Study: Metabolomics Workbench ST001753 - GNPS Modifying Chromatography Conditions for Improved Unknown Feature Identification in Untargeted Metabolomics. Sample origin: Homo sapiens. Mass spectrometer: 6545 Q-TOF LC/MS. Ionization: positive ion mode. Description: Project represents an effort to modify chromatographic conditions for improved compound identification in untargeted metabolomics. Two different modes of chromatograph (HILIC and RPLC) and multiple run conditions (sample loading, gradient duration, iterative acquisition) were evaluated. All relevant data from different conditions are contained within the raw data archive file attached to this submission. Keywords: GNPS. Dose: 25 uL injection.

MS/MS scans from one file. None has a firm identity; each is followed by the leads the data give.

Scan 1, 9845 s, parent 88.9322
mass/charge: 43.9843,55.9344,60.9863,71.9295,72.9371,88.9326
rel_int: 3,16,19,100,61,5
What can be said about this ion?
Likely inorganic or metal-containing ion. Confidence 0.80.

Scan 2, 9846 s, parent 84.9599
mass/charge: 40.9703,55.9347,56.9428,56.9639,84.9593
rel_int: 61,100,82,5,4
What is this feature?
Likely inorganic or metal-containing ion. Confidence 0.80.

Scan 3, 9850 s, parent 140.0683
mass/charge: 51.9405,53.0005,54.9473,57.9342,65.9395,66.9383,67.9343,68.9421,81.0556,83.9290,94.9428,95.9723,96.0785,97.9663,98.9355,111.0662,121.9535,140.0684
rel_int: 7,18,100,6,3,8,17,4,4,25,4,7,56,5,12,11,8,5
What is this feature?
Best ion formula, uncertain: C5H11NNaO2+. The call may need more than this one scan. Some main peaks are unassigned, so the spectrum may be mixed.

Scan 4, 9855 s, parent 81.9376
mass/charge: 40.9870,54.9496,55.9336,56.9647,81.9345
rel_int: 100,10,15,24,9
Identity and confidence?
Likely inorganic or metal-containing ion. Confidence 0.80.

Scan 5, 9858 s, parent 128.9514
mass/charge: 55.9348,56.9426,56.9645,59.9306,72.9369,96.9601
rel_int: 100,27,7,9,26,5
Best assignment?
Likely inorganic or metal-containing ion. Confidence 0.80.

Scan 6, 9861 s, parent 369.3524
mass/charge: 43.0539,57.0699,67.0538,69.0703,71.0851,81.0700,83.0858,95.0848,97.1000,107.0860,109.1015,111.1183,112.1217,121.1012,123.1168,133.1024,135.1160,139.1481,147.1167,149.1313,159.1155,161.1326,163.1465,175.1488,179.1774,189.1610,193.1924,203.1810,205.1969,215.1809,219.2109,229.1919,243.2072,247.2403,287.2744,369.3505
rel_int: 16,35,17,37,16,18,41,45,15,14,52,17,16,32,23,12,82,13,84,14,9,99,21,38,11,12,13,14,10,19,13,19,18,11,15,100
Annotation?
[M+H-2H2O]+ of C27H48O2; a weak lead is 5-beta-cholestan-3-beta,6-beta-diol, CC(C)CCCC(C)C1CCC2C3CC(O)C4CC(O)CCC4(C)C3CCC12C or something close to it. Likely class: Steroids and steroid derivatives. Confidence 0.66.
Peak assignments: 369.3505: C27H45+ precursor; 219.2109: C16H27+; 175.1488: C13H19+; 161.1326: C12H17+; 149.1313: C11H17+; 147.1167: C11H15+; 139.1481: C10H19+; 135.1160: C10H15+; 123.1168: C9H15+; 121.1012: C9H13+; 109.1015: C8H13+; 107.0860: C8H11+; 95.0848: C7H11+; 83.0858: C6H11+; 81.0700: C6H9+; 71.0851: C5H11+; 69.0703: C5H9+; 67.0538: C5H7+; 57.0699: C4H9+; 43.0539: C3H7+
Structure candidates, most likely first: Cholesterol, CC(C)CCCC(C)C1CCC2C3CC=C4CC(O)CCC4(C)C3CCC12C as [M+H-H2O]+, p=30%; 5-beta-cholestan-3-beta,6-beta-diol, CC(C)CCCC(C)C1CCC2C3CC(O)C4CC(O)CCC4(C)C3CCC12C as [M+H-2H2O]+, p=5%; not listed, p=65%

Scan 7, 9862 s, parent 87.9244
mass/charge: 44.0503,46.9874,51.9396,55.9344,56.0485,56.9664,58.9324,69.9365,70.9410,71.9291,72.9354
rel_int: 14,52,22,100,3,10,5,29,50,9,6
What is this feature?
Likely inorganic or metal-containing ion. Confidence 0.80.

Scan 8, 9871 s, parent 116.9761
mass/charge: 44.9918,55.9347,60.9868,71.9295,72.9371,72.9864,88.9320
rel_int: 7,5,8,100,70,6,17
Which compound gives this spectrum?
Likely inorganic or metal-containing ion. Confidence 0.80.

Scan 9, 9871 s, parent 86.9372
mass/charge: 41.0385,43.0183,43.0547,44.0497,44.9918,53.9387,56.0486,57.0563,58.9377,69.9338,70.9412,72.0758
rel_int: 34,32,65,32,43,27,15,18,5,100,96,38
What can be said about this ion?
Not annotated.

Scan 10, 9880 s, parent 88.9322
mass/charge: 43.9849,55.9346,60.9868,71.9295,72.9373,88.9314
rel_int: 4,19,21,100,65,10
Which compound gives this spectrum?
Likely inorganic or metal-containing ion. Confidence 0.80.

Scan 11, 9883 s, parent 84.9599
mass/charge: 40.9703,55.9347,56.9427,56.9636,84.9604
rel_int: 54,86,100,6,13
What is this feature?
Likely inorganic or metal-containing ion. Confidence 0.80.

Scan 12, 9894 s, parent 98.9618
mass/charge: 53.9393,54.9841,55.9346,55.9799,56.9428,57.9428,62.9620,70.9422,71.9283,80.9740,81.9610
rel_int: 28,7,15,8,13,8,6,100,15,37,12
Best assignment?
Likely inorganic or metal-containing ion. Confidence 0.80.

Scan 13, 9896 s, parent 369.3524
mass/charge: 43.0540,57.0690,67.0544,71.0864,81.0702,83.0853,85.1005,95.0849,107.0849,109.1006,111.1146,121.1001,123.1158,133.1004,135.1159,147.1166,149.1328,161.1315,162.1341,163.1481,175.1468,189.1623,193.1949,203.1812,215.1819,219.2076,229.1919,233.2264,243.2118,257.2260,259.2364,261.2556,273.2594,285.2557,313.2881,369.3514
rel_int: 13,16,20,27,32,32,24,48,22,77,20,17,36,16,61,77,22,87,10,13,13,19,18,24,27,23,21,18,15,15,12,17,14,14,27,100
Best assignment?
[M+H-2H2O]+ of C27H48O2; a weak lead is 5-beta-cholestan-3-beta,6-beta-diol, CC(C)CCCC(C)C1CCC2C3CC(O)C4CC(O)CCC4(C)C3CCC12C or something close to it. Confidence 0.66.
Peak assignments: 369.3514: C27H45+ precursor; 313.2881: C23H37+ (C4H8 lost); 257.2260: C19H29+; 233.2264: C17H29+; 193.1949: C14H25+; 163.1481: C12H19+; 161.1315: C12H17+; 149.1328: C11H17+; 147.1166: C11H15+; 135.1159: C10H15+; 133.1004: C10H13+; 123.1158: C9H15+; 121.1001: C9H13+; 109.1006: C8H13+; 107.0849: C8H11+; 95.0849: C7H11+; 85.1005: C6H13+; 83.0853: C6H11+; 81.0702: C6H9+; 71.0864: C5H11+; 67.0544: C5H7+; 57.0690: C4H9+; 43.0540: C3H7+
Structure candidates, most likely first: Cholesterol, CC(C)CCCC(C)C1CCC2C3CC=C4CC(O)CCC4(C)C3CCC12C as [M+H-H2O]+, p=30%; 5-beta-cholestan-3-beta,6-beta-diol, CC(C)CCCC(C)C1CCC2C3CC(O)C4CC(O)CCC4(C)C3CCC12C as [M+H-2H2O]+, p=5%; not listed, p=65%

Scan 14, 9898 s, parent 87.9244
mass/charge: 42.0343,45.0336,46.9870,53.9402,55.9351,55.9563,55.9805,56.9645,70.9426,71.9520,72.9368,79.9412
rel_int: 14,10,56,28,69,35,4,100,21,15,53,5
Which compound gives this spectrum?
Likely inorganic or metal-containing ion. Confidence 0.80.

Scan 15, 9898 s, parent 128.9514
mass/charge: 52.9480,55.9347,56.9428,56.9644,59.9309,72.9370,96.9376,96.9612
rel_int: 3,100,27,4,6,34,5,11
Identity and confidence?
Likely inorganic or metal-containing ion. Confidence 0.80.

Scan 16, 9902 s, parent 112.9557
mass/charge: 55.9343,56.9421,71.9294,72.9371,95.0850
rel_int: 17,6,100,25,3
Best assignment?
Likely inorganic or metal-containing ion. Confidence 0.80.
